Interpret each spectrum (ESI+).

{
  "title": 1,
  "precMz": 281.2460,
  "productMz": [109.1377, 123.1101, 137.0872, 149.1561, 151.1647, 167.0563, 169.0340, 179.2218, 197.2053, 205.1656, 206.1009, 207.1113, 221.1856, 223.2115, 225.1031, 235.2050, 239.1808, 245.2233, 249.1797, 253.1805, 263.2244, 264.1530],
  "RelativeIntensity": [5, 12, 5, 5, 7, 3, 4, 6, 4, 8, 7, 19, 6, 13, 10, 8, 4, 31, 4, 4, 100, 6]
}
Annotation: Tentative composition C18H33O2+. This scan alone may not settle the call. Some main peaks are unassigned, so the spectrum may be mixed. RT 10.5 min.

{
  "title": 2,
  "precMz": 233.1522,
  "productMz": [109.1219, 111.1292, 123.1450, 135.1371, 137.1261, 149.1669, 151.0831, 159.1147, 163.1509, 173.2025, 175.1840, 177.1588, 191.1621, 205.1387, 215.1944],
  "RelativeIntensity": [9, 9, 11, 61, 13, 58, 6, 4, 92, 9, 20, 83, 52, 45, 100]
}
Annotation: Ion formula C15H21O2+; adduct and structure open. This scan alone may not settle the call. Some main peaks are unassigned, so the spectrum may be mixed. RT 10.8 min.

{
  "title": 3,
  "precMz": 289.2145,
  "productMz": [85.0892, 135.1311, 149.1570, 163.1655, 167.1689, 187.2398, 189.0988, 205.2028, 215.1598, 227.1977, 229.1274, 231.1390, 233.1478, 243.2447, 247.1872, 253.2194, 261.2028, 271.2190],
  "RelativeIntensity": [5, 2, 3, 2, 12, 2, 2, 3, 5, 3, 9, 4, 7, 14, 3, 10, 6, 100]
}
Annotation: Ion formula C19H29O2+; adduct and structure open. This scan alone may not settle the call. Some main peaks are unassigned, so the spectrum may be mixed. RT 10.7 min.

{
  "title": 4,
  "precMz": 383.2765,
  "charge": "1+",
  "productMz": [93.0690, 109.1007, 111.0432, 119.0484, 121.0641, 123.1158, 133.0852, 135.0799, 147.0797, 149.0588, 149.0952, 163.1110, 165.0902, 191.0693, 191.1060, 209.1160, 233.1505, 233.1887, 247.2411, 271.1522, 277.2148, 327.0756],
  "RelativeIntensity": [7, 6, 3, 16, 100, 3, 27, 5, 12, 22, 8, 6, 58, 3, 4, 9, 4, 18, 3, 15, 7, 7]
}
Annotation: [M+H]+ of C22H38O5, probably Triton X-45(n=4), CC(C)(C)CC(C)(C)c1ccc(OCCOCCOCCOCCO)cc1. Class: Benzene and substituted derivatives. Estimated probability 0.74. RT 10.7 min.
Candidates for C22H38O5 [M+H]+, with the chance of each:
Triton X-45(n=4), CC(C)(C)CC(C)(C)c1ccc(OCCOCCOCCOCCO)cc1: 0.74
something else: 0.26
Assigned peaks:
93.0690 C7H9+
109.1007 C8H13+
119.0484 C8H7O+
121.0641 C8H9O+
135.0799 C9H11O+
147.0797 C10H11O+
149.0588 C9H9O2+
149.0952 C10H13O+
163.1110 C11H15O+
165.0902 C10H13O2+
209.1160 C12H17O3+
233.1887 C16H25O+
271.1522 C14H23O5+
277.2148 C18H29O2+

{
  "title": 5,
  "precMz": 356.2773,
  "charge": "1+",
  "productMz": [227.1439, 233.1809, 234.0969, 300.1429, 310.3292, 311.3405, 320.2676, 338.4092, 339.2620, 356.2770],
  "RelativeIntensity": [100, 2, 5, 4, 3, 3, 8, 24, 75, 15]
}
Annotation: Tentative composition C20H38NO4+. This scan alone may not settle the call. Some main peaks are unassigned, so the spectrum may be mixed. RT 10.9 min.

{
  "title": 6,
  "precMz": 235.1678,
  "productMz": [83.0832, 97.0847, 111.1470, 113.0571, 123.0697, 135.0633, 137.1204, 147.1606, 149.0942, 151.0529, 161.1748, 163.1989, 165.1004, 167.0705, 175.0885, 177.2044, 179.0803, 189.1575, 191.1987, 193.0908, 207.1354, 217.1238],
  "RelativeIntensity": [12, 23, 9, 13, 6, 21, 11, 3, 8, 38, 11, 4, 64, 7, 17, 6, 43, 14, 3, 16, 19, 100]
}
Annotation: Ion formula C15H23O2+; adduct and structure open. This scan alone may not settle the call. Some main peaks are unassigned, so the spectrum may be mixed. RT 10.7 min.

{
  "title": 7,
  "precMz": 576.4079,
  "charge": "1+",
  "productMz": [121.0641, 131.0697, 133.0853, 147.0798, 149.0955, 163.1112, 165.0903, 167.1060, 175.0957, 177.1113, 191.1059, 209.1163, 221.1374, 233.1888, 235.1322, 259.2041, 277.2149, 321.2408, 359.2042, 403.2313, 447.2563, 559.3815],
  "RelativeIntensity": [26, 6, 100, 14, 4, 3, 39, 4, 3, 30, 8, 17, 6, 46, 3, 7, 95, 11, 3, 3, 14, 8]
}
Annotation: Tentatively Anapoe-X-114, CC(C)(C)CC(C)(C)c1ccc(OCCOCCOCCOCCOCCOCCOCCOCCO)cc1 (C30H54O9, [M+NH4]+). Class: Benzene and substituted derivatives. Estimated probability 0.61. RT 10.5 min.
Candidates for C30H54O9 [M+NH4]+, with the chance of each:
Anapoe-X-114, CC(C)(C)CC(C)(C)c1ccc(OCCOCCOCCOCCOCCOCCOCCOCCO)cc1: 0.61
something else: 0.39
Assigned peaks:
121.0641 C8H9O+
131.0697 C6H11O3+
133.0853 C6H13O3+
147.0798 C10H11O+
149.0955 C10H13O+
165.0903 C10H13O2+
177.1113 C8H17O4+
191.1059 C12H15O2+
209.1163 C12H17O3+
221.1374 C10H21O5+
233.1888 C16H25O+
259.2041 C18H27O+
277.2149 C18H29O2+
447.2563 C22H39O9+
559.3815 C30H55O9+ (loss of NH3)

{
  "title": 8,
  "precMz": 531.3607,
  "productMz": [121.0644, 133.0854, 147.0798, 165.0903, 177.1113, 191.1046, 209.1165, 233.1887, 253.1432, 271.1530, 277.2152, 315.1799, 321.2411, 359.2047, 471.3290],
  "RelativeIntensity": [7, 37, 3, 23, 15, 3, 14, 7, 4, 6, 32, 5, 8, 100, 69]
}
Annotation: Tentative composition C27H51N2O8+. Estimated probability 0.58. RT 10.5 min.
Candidates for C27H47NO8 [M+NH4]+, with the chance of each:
CC(C)(C)CC(C)(C)c1ccc(OCCOCCOCCOCCOCCOCCOC(N)=O)cc1 (in silico): 0.20
something else: 0.80
Assigned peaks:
121.0644 C8H9O+
165.0903 C10H13O2+
209.1165 C12H17O3+
233.1887 C16H25O+
271.1530 C14H23O5+
277.2152 C18H29O2+
315.1799 C16H27O6+
321.2411 C20H33O3+
359.2047 C18H31O7+
471.3290 C26H47O7+ (loss of CH4N2O)

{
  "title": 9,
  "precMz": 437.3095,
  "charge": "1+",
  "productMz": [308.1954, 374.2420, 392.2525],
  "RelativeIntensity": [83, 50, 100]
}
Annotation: Tentative composition C23H41N4O4+. Estimated probability 0.54. RT 10.3 min.
Assigned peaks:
308.1954 C16H26N3O3+
374.2420 C21H32N3O3+ (loss of C2H9NO)
392.2525 C21H34N3O4+ (loss of C2H7N)

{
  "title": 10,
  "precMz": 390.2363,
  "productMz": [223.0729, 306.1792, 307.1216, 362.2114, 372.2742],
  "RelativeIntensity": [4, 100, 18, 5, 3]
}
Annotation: Candidate ion formulas, none certain: C21H32N3O4+ 0.14. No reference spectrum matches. RT 10.6 min.

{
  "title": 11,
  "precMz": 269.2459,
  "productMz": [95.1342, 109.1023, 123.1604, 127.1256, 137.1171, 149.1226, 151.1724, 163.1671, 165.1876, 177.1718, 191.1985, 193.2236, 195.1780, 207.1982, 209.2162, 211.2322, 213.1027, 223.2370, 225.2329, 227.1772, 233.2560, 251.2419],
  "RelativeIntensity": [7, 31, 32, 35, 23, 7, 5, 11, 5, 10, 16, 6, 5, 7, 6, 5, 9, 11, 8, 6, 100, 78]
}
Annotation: Tentative composition C17H33O2+. Some main peaks are unassigned, so the spectrum may be mixed. RT 10.6 min.

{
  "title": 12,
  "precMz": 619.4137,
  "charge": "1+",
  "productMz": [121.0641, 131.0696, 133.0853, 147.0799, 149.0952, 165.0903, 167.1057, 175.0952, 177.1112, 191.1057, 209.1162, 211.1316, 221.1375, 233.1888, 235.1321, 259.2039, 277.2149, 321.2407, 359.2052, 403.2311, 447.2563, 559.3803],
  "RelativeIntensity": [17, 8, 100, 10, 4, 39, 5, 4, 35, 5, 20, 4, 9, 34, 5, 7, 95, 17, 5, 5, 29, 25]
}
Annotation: Small ions: 133.0853 C6H13O3+, 131.0696 C6H11O3+, 121.0641 C8H9O+. Candidate ion formulas, none certain: C31H59N2O10+ 0.16. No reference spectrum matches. RT 10.6 min.

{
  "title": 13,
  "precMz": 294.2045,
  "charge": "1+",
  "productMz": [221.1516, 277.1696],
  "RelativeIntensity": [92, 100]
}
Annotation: Ion formula C17H28NO3+; adduct and structure open. RT 10.3 min.

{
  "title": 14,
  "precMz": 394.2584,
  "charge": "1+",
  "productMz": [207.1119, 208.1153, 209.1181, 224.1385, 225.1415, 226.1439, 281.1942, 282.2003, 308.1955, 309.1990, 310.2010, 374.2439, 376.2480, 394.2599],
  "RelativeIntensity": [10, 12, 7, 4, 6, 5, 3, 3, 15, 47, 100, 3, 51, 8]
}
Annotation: Tentative composition C19H40NO5S+. This scan alone may not settle the call. Some main peaks are unassigned, so the spectrum may be mixed. RT 10.3 min.

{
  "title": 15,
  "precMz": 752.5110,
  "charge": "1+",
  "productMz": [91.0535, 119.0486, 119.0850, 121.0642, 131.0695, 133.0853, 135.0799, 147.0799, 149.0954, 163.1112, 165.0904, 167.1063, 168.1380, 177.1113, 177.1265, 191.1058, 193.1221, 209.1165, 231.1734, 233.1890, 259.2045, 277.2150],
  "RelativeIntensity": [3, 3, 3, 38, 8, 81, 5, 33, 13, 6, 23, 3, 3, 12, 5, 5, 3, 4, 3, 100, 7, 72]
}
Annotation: [M+NH4]+ of C38H70O13; a weak lead is CC(C)(C)CC(C)(C)c1ccc(OCCOCCOCCOCCOCCOCCOCCOCCOCCOCCOCCOCCO)cc1 or something close to it. Estimated probability 0.51. RT 10.3 min.
Candidates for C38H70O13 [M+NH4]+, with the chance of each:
CC(C)(C)CC(C)(C)c1ccc(OCCOCCOCCOCCOCCOCCOCCOCCOCCOCCOCCOCCO)cc1: 0.25
CCCCCCCCc1ccc(OCCOCCOCCOCCOCCOCCOCCOCCOCCOCCOCCOCCO)cc1: 0.17
something else: 0.58
Assigned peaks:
121.0642 C8H9O+
131.0695 C6H11O3+
133.0853 C6H13O3+
135.0799 C9H11O+
147.0799 C10H11O+
149.0954 C10H13O+
163.1112 C11H15O+
165.0904 C10H13O2+
177.1113 C8H17O4+
177.1265 C12H17O+
191.1058 C12H15O2+
209.1165 C12H17O3+
233.1890 C16H25O+
259.2045 C18H27O+
277.2150 C18H29O2+

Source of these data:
Species: Homo sapiens
Instrument: LTQ Orbitrap Velos
Preparation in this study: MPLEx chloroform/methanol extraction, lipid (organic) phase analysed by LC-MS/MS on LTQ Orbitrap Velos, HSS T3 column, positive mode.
Sample: material: primary human microvascular endothelial cells; treatment: mock infection; extract: MPLEx chloroform phase (lipids); method: lipidomics, positive mode, HSS T3 column, LTQ Orbitrap Velos; time: 12 h
Project: Primary human microvascular endothelial cells lipidome response to an icMERS (GNPS)
Repository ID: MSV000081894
